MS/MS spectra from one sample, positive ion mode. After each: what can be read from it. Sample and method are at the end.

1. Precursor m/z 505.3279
81.070:34 93.070:33 95.049:30 95.086:42[C7H11+] 98.097:37 107.086:34 109.065:31 119.086:40[C9H11+] 121.065:28 121.101:28 123.081:28 131.086:30 133.101:29 135.081:28 145.102:34 149.096:28 159.117:29 161.096:33 163.076:30 177.091:61[C11H13O2+] 230.190:37 248.202:43[C16H26NO+] 389.281:56[C23H37N2O3+] 425.317:55[C27H41N2O2+ loss of CH4O4] 451.298:27 469.307:351[C28H41N2O4+ loss of 2 H2O] 487.318:999[C28H43N2O5+ loss of H2O] 505.329:750[C28H45N2O6+ precursor]
Assignment: Likely formula C28H44N2O6 ([M+H]+, ion C28H45N2O6+). Observed at 7.5 min.

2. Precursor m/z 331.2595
93.070:29 95.086:29 105.070:27 107.086:30 119.086:33 133.101:35 145.101:25 157.101:36 159.117:25 169.101:27 171.117:30 183.117:28 197.133:27 198.185:999[C12H24NO+] 211.113:26 225.128:28 229.122:27 253.123:26 267.138:26 267.175:30 271.133:31 271.169:30 285.149:50 285.185:68 295.170:28 313.144:67 313.180:89 331.257:71[C17H35N2O4+ precursor]
Assignment: Likely formula C17H34N2O4 ([M+H]+, ion C17H35N2O4+). Observed at 7.7 min.
Ranked candidates for C17H34N2O4 [M+H]+: CCCCCCCCCC(=O)NCCN(CCO)CCC(=O)O 27% | something else 73%

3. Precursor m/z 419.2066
81.070:222[C6H9+] 95.049:242[C6H7O+] 95.086:310[C7H11+] 105.070:279[C8H9+] 107.086:359[C8H11+] 109.065:296[C7H9O+] 109.101:244[C8H13+] 119.086:298[C9H11+] 121.101:302[C9H13+] 123.081:284[C8H11O+] 131.086:222[C10H11+] 133.101:263[C10H13+] 135.081:275[C9H11O+] 145.101:272 147.081:231[C10H11O+] 157.101:246[C12H13+] 159.117:314[C12H15+] 161.096:290[C11H13O+] 171.117:225[C13H15+] 173.096:228[C12H13O+] 281.154:216[C19H21O2+] 341.175:275[C21H25O4+ loss of C2H6O3] 355.191:274[C22H27O4+ loss of CH2O2 + H2O] 373.201:223[C22H29O5+ loss of CH2O2] 383.183:221 401.192:390 401.234:255 419.207:999[C23H31O7+ precursor]
Assignment: Composition C23H31O7+; not identified further. Observed at 7.8 min.

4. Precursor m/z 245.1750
79.055:214[C6H7+] 81.070:373[C6H9+] 93.070:466[C7H9+] 95.086:342[C7H11+] 97.065:243[C6H9O+] 99.044:190[C5H7O2+] 105.070:168[C8H9+] 121.101:599[C9H13+] 131.086:192[C10H11+] 139.112:592[C9H15O+] 143.086:363[C11H11+] 145.101:220 157.101:512[C12H13+ loss of CH12O4] 159.117:181[C12H15+ loss of CH10O4] 171.044:371 171.080:181 171.117:468 183.138:719[C11H19O2+ loss of C2H6O2] 185.096:457 185.132:413 187.112:171 199.112:602 199.148:309 203.107:256 217.121:258 227.107:999 227.142:301 245.175:373[C13H25O4+ precursor]
Assignment: Likely formula C13H24O4 ([M+H]+, ion C13H25O4+). This scan alone may not settle the call. Observed at 7.9 min.

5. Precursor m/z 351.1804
93.070:171[C7H9+] 95.086:166[C7H11+] 107.086:181[C8H11+] 119.086:180[C9H11+] 121.101:164[C9H13+] 135.080:168[C9H11O+] 145.101:189 149.096:169[C10H13O+] 157.101:164[C12H13+] 159.117:162[C12H15+] 161.096:179[C11H13O+] 171.117:173[C13H15+] 173.096:166[C12H13O+] 203.143:174[C14H19O+] 213.055:324 215.143:408[C15H19O+] 233.154:204[C15H21O2+] 241.050:999 245.154:189[C16H21O2+] 273.076:206 273.149:220[C17H21O3+ loss of C2H6O3] 287.164:212[C18H23O3+ loss of CH2O2 + H2O] 287.201:175 301.071:451 315.196:164 333.170:272[C19H25O5+ loss of H2O] 333.206:210 351.180:302[C19H27O6+ precursor]
Assignment: Likely formula C19H26O6 ([M+H]+, ion C19H27O6+). Observed at 8.0 min.

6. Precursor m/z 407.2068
81.070:392[C6H9+] 93.070:336[C7H9+] 95.049:304[C6H7O+] 95.086:409[C7H11+] 105.070:319[C8H9+] 107.086:491[C8H11+] 109.065:345[C7H9O+] 109.101:355[C8H13+] 119.086:393[C9H11+] 121.101:373[C9H13+] 123.080:318[C8H11O+] 133.101:453[C10H13+] 135.080:329[C9H11O+] 137.096:274[C9H13O+] 145.101:398 149.096:326[C10H13O+] 157.101:365[C12H13+] 159.117:380[C12H15+] 171.117:323[C13H15+] 173.096:296[C12H13O+] 175.112:278[C12H15O+] 187.112:289[C13H15O+] 311.165:270[C20H23O3+ loss of C2H8O4] 357.169:260[C21H25O5+ loss of CH6O2] 371.226:308 375.180:296[C21H27O6+ loss of CH4O] 389.193:406 407.205:999[C22H31O7+ precursor]
Assignment: Likely formula C22H30O7 ([M+H]+, ion C22H31O7+). Likely class: Prenol lipids. Observed at 8.7 min.

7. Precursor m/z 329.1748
81.070:125[C6H9+] 93.070:124[C7H9+] 95.086:145[C7H11+] 107.086:151[C8H11+] 119.086:146[C9H11+] 145.101:126 157.101:119[C12H13+] 159.080:113[C11H11O+] 159.117:116[C12H15+] 171.117:108[C13H15+] 173.096:113[C12H13O+] 177.034:202 187.112:114[C13H15O+] 209.134:117 223.149:113 227.118:112 251.143:117[C18H19O+ loss of C2H6O3] 255.138:111[C17H19O2+ loss of C3H6O2] 255.953:460 265.159:138[C19H21O+ loss of CH2O2 + H2O] 269.117:117[C17H17O3+ loss of C3H8O] 269.154:189[C18H21O2+ loss of C2H4O2] 283.169:307[C19H23O2+ loss of CH2O2] 293.153:108[C20H21O2+ loss of 2 H2O] 311.128:157 311.165:430[C20H23O3+ loss of H2O] 311.201:161 329.175:999[C20H25O4+ precursor]
Assignment: Composition C20H25O4+; not identified further. Observed at 8.8 min.

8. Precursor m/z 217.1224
77.006:88 105.070:102[C8H9+] 107.086:91[C8H11+] 111.044:581[C6H7O2+] 119.086:176[C9H11+ loss of C5H6O2] 131.086:134[C10H11+ loss of C4H6O2] 133.101:156[C10H13+ loss of C4H4O2] 143.086:197[C11H11+ loss of C3H6O2] 145.101:107 147.080:105[C10H11O+ loss of C4H6O] 147.117:114[C11H15+ loss of C3H2O2] 156.093:143[C12H12+•] 157.101:597[C12H13+ loss of C2H4O2] 159.081:92[C11H11O+ loss of C3H6O] 159.117:130[C12H15+ loss of C2H2O2] 161.096:132[C11H13O+ loss of C3H4O] 171.117:620[C13H15+ loss of CH2O2] 173.096:83[C12H13O+ loss of C2H4O] 173.133:156[C13H17+ loss of CO2] 175.075:139[C11H11O2+ loss of C3H6] 175.112:282[C12H15O+ loss of C2H2O] 189.091:89[C12H13O2+ loss of C2H4] 189.127:429[C13H17O+ loss of CO] 189.164:80 199.075:93 199.112:411[C14H15O+ loss of H2O] 199.148:116 217.123:999[C14H17O2+ precursor]
Assignment: Composition C14H17O2+; not identified further. This scan alone may not settle the call. Observed at 8.9 min.

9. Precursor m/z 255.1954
83.086:81[C6H11+] 85.065:69[C5H9O+] 95.086:197[C7H11+] 107.086:260[C8H11+] 109.101:404[C8H13+] 111.044:95[C6H7O2+] 111.080:92[C7H11O+] 113.060:112[C6H9O2+] 119.086:71[C9H11+] 121.101:283[C9H13+] 123.080:71[C8H11O+] 123.117:70[C9H15+] 135.117:194[C10H15+] 137.096:130[C9H13O+] 151.112:109[C10H15O+] 153.055:143 161.133:163[C12H17+ loss of C3H10O3] 175.148:84[C13H19+ loss of C2H8O3] 177.128:117[C12H17O+ loss of C3H10O2] 177.164:165[C13H21+ loss of C2H6O3] 179.143:162[C12H19O+ loss of C3H8O2] 181.122:82[C11H17O2+ loss of C4H10O] 191.107:81 191.179:416[C14H23+ loss of CH2O2 + H2O] 209.117:999 219.175:288[C15H23O+ loss of 2 H2O] 237.112:341 237.185:556[C15H25O2+ loss of H2O]
Assignment: Composition C15H27O3+; not identified further. Observed at 9.3 min.

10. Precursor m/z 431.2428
81.070:465[C6H9+] 93.070:413[C7H9+] 95.049:332[C6H7O+] 95.086:739[C7H11+] 105.070:484[C8H9+] 107.086:611[C8H11+] 109.065:432[C7H9O+] 109.101:574[C8H13+] 119.086:618[C9H11+] 121.101:538[C9H13+] 123.081:378[C8H11O+] 131.086:316[C10H11+] 133.101:489[C10H13+] 135.081:326[C9H11O+] 135.117:349[C10H15+] 145.101:460 147.117:408[C11H15+] 149.096:362[C10H13O+] 157.101:474[C12H13+] 159.117:373[C12H15+] 161.096:388[C11H13O+] 171.117:332[C13H15+] 173.096:335[C12H13O+] 175.112:327[C12H15O+] 298.274:705 311.295:332 312.298:999 413.232:501[C25H33O5+ loss of H2O]
Assignment: Likely formula C25H34O6 ([M+H]+, ion C25H35O6+). Observed at 9.4 min.

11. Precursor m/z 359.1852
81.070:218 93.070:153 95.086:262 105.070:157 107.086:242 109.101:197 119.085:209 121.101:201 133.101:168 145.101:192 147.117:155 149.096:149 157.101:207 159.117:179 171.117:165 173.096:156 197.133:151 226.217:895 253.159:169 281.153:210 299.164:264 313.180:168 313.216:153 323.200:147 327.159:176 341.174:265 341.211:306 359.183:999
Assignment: Neutral losses: H2O to 341.174, CH4O to 327.159, CH2O2 to 313.180, C2H4O2 to 299.164. Low-mass fragments fit 171.117 C13H15+, 159.117 C12H15+, 157.101 C12H13+, 149.096 C10H13O+, 147.117 C11H15+, 133.101 C10H13+, 121.101 C9H13+, 119.085 C9H11+, 109.101 C8H13+, 107.086 C8H11+, 105.070 C8H9+, 95.086 C7H11+, 93.070 C7H9+, 81.070 C6H9+. Observed at 9.5 min.

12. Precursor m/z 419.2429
81.070:471[C6H9+] 93.070:379[C7H9+] 95.049:308[C6H7O+] 95.086:605[C7H11+] 97.065:301[C6H9O+] 105.070:420[C8H9+] 107.086:645[C8H11+] 109.065:358[C7H9O+] 109.101:488[C8H13+] 119.086:466[C9H11+] 121.101:566[C9H13+] 123.080:335[C8H11O+] 133.101:466[C10H13+] 135.081:387[C9H11O+] 135.117:306[C10H15+] 145.101:425 147.117:375[C11H15+] 149.096:339[C10H13O+] 157.101:315[C12H13+] 159.117:412[C12H15+] 161.133:281[C12H17+] 173.132:354[C13H17+] 185.133:290[C14H17+] 327.230:651 355.227:999[C23H31O3+ loss of CH2O2 + H2O] 373.240:529 401.234:656 419.244:314[C24H35O6+ precursor]
Assignment: Tentative composition C24H35O6+. This ion alone may not settle the call. Observed at 9.5 min.

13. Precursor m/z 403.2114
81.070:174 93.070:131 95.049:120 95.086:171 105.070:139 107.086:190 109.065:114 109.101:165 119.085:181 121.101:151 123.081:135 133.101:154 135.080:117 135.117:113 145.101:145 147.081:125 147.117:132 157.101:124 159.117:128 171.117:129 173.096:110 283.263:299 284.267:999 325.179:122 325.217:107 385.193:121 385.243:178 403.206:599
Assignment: Low-mass fragments fit 171.117 C13H15+, 159.117 C12H15+, 157.101 C12H13+, 147.117 C11H15+, 135.117 C10H15+, 135.080 C9H11O+, 133.101 C10H13+, 123.081 C8H11O+, 121.101 C9H13+, 119.085 C9H11+, 109.101 C8H13+, 109.065 C7H9O+, 107.086 C8H11+, 105.070 C8H9+, 95.086 C7H11+, 95.049 C6H7O+, 93.070 C7H9+, 81.070 C6H9+. Observed at 9.6 min.

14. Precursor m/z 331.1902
81.070:238[C6H9+] 93.070:176[C7H9+] 95.086:315[C7H11+] 105.070:224[C8H9+] 107.086:235[C8H11+] 109.101:244[C8H13+] 119.086:244[C9H11+] 121.101:206[C9H13+] 123.117:167[C9H15+] 133.101:207[C10H13+] 145.101:199 157.101:166[C12H13+] 159.117:193[C12H15+] 171.117:177[C13H15+] 183.117:171[C14H15+] 185.133:164[C14H17+] 197.133:167[C15H17+] 228.232:558 239.143:176[C17H19O+ loss of C3H8O3] 253.159:222[C18H21O+ loss of C2H6O3] 267.175:165[C19H23O+ loss of CH2O2 + H2O] 271.170:393[C18H23O2+ loss of C2H4O2] 285.185:421[C19H25O2+ loss of CH2O2] 295.169:190[C20H23O2+ loss of 2 H2O] 299.165:270[C19H23O3+ loss of CH4O] 313.180:534[C20H25O3+ loss of H2O] 313.217:253 331.190:999[C20H27O4+ precursor]
Assignment: Composition C20H27O4+; not identified further. Observed at 10.0 min.

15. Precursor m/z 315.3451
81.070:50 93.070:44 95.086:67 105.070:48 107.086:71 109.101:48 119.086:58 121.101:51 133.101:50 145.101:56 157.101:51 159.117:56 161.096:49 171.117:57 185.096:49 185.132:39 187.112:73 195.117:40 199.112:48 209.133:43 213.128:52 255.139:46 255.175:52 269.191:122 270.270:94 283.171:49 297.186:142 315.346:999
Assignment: Low-mass fragments fit 109.101 C8H13+, 107.086 C8H11+, 105.070 C8H9+, 95.086 C7H11+, 93.070 C7H9+, 81.070 C6H9+. Observed at 10.1 min.

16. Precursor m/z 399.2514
81.070:229[C6H9+] 85.101:332[C6H13+] 89.060:999[C4H9O2+] 91.054:148[C7H7+] 93.070:171[C7H9+] 95.086:289[C7H11+] 98.984:256[H4O4P+] 105.070:200[C8H9+] 107.086:302[C8H11+] 109.065:150[C7H9O+] 109.101:238[C8H13+] 119.086:247[C9H11+] 121.065:257[C8H9O+] 121.101:200[C9H13+] 125.000:691[C2H6O4P+] 133.086:563[C6H13O3+] 133.101:253[C10H13+] 145.101:193 147.117:171[C11H15+] 149.096:491[C10H13O+] 157.101:146[C12H13+] 159.117:200[C12H15+] 169.026:237[C4H10O5P+] 173.096:141[C12H13O+] 231.063:618[C6H16O7P+] 381.205:186 381.243:177 399.253:623[C18H40O7P+ precursor]
Assignment: Tentatively 2-[2-(2-dodecoxyethoxy)ethoxy]ethyl dihydrogen phosphate, CCCCCCCCCCCCOCCOCCOCCOP(=O)(O)O or a related isomer (C18H39O7P, [M+H]+). Observed at 10.1 min.
Ranked candidates for C18H39O7P [M+H]+: 2-[2-(2-dodecoxyethoxy)ethoxy]ethyl dihydrogen phosphate, CCCCCCCCCCCCOCCOCCOCCOP(=O)(O)O 53% | something else 47%

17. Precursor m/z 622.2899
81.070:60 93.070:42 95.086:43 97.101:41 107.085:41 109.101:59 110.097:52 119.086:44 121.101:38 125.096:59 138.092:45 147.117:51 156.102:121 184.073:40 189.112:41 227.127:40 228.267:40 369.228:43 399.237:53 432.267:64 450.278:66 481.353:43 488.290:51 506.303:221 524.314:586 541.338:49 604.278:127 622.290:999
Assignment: Neutral losses: H3PO4 to 524.314. Low-mass fragments fit 156.102 C8H14NO2+, 147.117 C11H15+, 138.092 C8H12NO+, 125.096 C8H13O+, 121.101 C9H13+, 119.086 C9H11+, 110.097 C7H12N+, 109.101 C8H13+, 107.085 C8H11+, 97.101 C7H13+, 95.086 C7H11+, 93.070 C7H9+, 81.070 C6H9+. Observed at 10.2 min.

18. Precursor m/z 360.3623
91.054:477[C7H7+] 268.300:278[C18H38N+ loss of C7H8] 360.363:999[C25H46N+ precursor]
Assignment: Cetalkonium, CCCCCCCCCCCCCCCC[N+](C)(C)Cc1ccccc1 or a close isomer (C25H46N, [M]+). Observed at 10.3 min.
Ranked candidates for C25H46N [M]+: Cetalkonium, CCCCCCCCCCCCCCCC[N+](C)(C)Cc1ccccc1 97% | something else 3%

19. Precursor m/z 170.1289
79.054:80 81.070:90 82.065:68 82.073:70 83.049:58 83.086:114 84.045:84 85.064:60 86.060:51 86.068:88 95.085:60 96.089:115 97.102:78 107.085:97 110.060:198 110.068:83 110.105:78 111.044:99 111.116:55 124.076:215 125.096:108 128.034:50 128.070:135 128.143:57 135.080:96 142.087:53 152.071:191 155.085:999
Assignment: Low-mass fragments fit 125.096 C8H13O+, 124.076 C7H10NO+, 110.060 C6H8NO+, 97.102 C7H13+, 95.085 C7H11+, 86.060 C4H8NO+, 85.064 C5H9O+, 84.045 C4H6NO+, 83.086 C6H11+, 83.049 C5H7O+, 82.065 C5H8N+, 81.070 C6H9+, 79.054 C6H7+. Observed at 10.4 min.

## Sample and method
Source given for the study: environmental samples
Mass spectrometer: Q Exactive
Study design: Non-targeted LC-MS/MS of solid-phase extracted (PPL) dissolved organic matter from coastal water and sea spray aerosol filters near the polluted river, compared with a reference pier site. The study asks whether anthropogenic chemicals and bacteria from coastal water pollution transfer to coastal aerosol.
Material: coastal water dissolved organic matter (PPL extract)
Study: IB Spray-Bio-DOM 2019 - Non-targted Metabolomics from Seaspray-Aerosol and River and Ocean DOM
